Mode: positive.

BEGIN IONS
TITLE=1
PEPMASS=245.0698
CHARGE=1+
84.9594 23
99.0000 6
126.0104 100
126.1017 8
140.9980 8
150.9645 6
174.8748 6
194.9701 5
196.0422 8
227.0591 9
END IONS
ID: Candidate ion formulas, none certain: C8H13N4O3S+ (score 0.12, explains 54%). Eluted at 193 s.

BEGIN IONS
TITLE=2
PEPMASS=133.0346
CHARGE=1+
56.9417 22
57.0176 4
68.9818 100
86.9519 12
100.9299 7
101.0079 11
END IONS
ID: Likely magnesium adduct ion: MgC3H9O4+. (p = 0.74). Eluted at 194 s.

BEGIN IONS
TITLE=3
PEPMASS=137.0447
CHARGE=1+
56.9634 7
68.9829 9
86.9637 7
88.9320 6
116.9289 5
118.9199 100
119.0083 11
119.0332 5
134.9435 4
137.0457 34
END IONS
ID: Best ion formula, uncertain: C5H5N4O+. This scan alone may not settle the call. Some main peaks are unassigned, so the spectrum may be mixed. Eluted at 212 s.

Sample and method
Organism or sample type: Mus musculus
Acquired on: 6545 Q-TOF LC/MS
Extract: chloroform-methanol-water (1:3:1)
Latitude and longitude as deposited: 40.00 N, 83.02 W
Treatment: sham (no EV treatment)
Material: bronchoalveolar lavage fluid
Health: ARDS model
Title: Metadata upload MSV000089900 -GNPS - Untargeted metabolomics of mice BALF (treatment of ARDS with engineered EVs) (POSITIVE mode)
